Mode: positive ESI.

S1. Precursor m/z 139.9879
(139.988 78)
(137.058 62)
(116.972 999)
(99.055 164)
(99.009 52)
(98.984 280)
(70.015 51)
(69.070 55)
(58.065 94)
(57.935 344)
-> Reads as inorganic or metal-containing ion. Confidence 0.80. RT 469 s.

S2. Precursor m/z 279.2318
(279.232 799) "C18H31O2+ (precursor)"
(261.221 213) "C18H29O+"
(149.023 999)
(109.101 330) "C8H13+"
(95.085 690) "C7H11+"
(93.070 306) "C7H9+"
(81.070 757) "C6H9+"
(79.054 193) "C6H7+"
(69.070 246) "C5H9+"
(67.054 637) "C5H7+"
-> Composition C18H31O2+; not identified further. Likely class: Fatty Acyls. Confidence 1.00. RT 463 s.

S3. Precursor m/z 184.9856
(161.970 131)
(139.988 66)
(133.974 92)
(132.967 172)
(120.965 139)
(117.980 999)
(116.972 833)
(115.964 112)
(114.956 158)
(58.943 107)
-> Reads as inorganic or metal-containing ion. Confidence 0.80. RT 462 s.

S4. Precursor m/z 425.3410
(189.127 60) "C13H17O+"
(149.096 999) "C10H13O+"
(133.101 60) "C10H13+"
(121.101 70) "C9H13+"
(109.101 87) "C8H13+"
(107.086 108) "C8H11+"
(105.070 108) "C8H9+"
(95.085 77) "C7H11+"
(93.070 92) "C7H9+"
(81.070 95) "C6H9+"
-> [M+H]+ of C29H44O2; a weak lead is alpha-Tocotrienol, CC(C)=CCCC(C)=CCCC(C)=CCCC1(C)CCc2c(C)c(O)c(C)c(C)c2O1 or something close to it. Likely class: Prenol lipids. Confidence 0.51. RT 463 s.
Candidates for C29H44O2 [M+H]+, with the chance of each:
  alpha-Tocotrienol, CC(C)=CCCC(C)=CCCC(C)=CCCC1(C)CCc2c(C)c(O)c(C)c(C)c2O1 0.31
  CC(=CCCC(C)=CCCC(C)=CCCC1(C)CCc2c(C)cc(C)c(C)c2O1)CO (in silico) 0.06
  CC(C)C1=C2C3CCC4C(C)(CCC5C(C)(C)CCCC54C)C3CCC2(C=O)CC1=O 0.03
  other 0.60

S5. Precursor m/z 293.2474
(293.247 241) "C19H33O2+ (precursor)"
(123.117 168) "C9H15+"
(109.101 326) "C8H13+"
(95.085 771) "C7H11+"
(93.070 188) "C7H9+"
(81.070 999) "C6H9+"
(79.054 195) "C6H7+"
(69.070 131) "C5H9+"
(67.054 866) "C5H7+"
(55.054 179) "C4H7+"
-> A weak lead: FA 18:3 methyl ester, C19H32O2, [M+H]+. Confidence 0.58. RT 462 s.

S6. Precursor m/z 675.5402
(297.242 457) "C18H33O3+"
(279.232 999) "C18H31O2+"
(261.221 255) "C18H29O+"
(109.101 428) "C8H13+"
(107.085 218) "C8H11+"
(95.085 851) "C7H11+"
(93.070 347) "C7H9+"
(81.070 859) "C6H9+"
(69.070 273) "C5H9+"
(67.054 591) "C5H7+"
-> Tentative composition C37H76N2O6P+. Another ion of the same compound would help confirm this. Confidence 0.53. RT 466 s.

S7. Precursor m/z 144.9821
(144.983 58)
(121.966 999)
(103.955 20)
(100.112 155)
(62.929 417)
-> Reads as inorganic or metal-containing ion. A better scan would help confirm this. Confidence 0.78. RT 461 s.

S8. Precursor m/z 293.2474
(123.117 168) "C9H15+"
(109.101 350) "C8H13+"
(107.085 126) "C8H11+"
(95.085 768) "C7H11+"
(93.070 218) "C7H9+"
(81.070 999) "C6H9+"
(79.054 194) "C6H7+"
(69.070 125) "C5H9+"
(67.054 933) "C5H7+"
(55.054 144) "C4H7+"
-> A weak lead: FA 18:3 methyl ester, C19H32O2, [M+H]+. Confidence 0.59. RT 466 s.

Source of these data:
Source: Mus musculus
Acquired on: Q Exactive
Run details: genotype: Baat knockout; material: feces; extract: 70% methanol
Study: BAAT knockout mouse metabolome
